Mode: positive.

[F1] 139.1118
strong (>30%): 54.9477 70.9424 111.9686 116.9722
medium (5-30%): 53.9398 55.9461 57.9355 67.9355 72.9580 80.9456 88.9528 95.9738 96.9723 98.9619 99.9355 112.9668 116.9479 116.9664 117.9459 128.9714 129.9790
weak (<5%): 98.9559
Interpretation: Likely inorganic or metal-containing ion. Retention 13 s.

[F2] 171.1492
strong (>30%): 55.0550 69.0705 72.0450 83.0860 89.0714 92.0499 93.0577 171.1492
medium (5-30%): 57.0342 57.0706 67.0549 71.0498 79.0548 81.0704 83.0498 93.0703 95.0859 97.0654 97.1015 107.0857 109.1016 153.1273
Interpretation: C9H19N2O+; most likely C9H18N2O as [M+H]+. No structure assigned. Retention 13 s.
Peaks:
171.1492 = C9H19N2O+ (precursor)
109.1016 = C8H13+
107.0857 = C8H11+
97.1015 = C7H13+
97.0654 = C6H9O+
95.0859 = C7H11+
93.0703 = C7H9+
93.0577 = C6H7N+•
92.0499 = C6H6N+
89.0714 = C3H9N2O+
83.0860 = C6H11+
83.0498 = C5H7O+
81.0704 = C6H9+
79.0548 = C6H7+
72.0450 = C3H6NO+
71.0498 = C4H7O+
69.0705 = C5H9+
67.0549 = C5H7+
57.0706 = C4H9+
57.0342 = C3H5O+
55.0550 = C4H7+
Candidates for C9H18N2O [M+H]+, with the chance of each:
3-Cyclohexyl-1,1-dimethylurea, CN(C)C(=O)NC1CCCCC1 0.16
something else 0.84

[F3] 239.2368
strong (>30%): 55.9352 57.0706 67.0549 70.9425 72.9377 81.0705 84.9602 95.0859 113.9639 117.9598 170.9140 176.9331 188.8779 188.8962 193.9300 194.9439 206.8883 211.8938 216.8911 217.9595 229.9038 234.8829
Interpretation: Ion formula probably C16H31O+. Much of the strong signal is not assigned to this ion. Retention 14 s.

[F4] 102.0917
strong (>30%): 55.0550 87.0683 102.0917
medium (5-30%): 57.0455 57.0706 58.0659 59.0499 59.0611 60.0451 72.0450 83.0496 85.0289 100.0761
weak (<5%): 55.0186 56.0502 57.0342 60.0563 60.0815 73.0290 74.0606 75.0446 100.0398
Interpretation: Ion formula probably C5H12NO+. May be an in-source fragment. Retention 13 s.
Peaks:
102.0917 = C5H12NO+ (precursor)
72.0450 = C3H6NO+
60.0815 = C3H10N+
60.0451 = C2H6NO+
59.0499 = C3H7O+
58.0659 = C3H8N+
57.0706 = C4H9+
57.0342 = C3H5O+
55.0550 = C4H7+

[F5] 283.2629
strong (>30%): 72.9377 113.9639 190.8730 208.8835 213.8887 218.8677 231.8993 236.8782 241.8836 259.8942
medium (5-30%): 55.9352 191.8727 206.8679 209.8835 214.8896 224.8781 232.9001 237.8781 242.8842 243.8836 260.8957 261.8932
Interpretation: Likely inorganic or metal-containing ion. Retention 14 s.

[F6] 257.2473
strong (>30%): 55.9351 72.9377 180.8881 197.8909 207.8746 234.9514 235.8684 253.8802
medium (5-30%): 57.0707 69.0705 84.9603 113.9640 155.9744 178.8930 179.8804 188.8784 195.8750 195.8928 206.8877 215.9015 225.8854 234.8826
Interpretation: Likely inorganic or metal-containing ion. Retention 13 s.

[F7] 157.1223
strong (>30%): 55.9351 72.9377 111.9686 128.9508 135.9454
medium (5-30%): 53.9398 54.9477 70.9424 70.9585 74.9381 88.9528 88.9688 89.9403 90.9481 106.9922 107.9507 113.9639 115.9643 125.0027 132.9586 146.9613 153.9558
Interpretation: Ion formula probably C9H17O2+. A better scan would help confirm this. Much of the strong signal is not assigned to this ion. Retention 13 s.

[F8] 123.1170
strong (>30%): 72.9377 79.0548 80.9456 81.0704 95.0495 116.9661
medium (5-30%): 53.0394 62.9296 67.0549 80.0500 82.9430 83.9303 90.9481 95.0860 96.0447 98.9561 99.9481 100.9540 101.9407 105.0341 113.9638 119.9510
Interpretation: The ion is C9H15+. A better scan would help confirm this. Much of the strong signal is not assigned to this ion. Retention 13 s.

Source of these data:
Species: Mus musculus
Instrument: Q Exactive
Preparation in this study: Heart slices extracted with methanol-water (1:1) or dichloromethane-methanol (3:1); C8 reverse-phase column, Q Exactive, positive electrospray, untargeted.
Sample: material: heart slices; extract: methanol-water (1:1); method: C8 column, positive mode, Q Exactive; latitude and longitude as deposited: 35.19 N, 97.44 W
Data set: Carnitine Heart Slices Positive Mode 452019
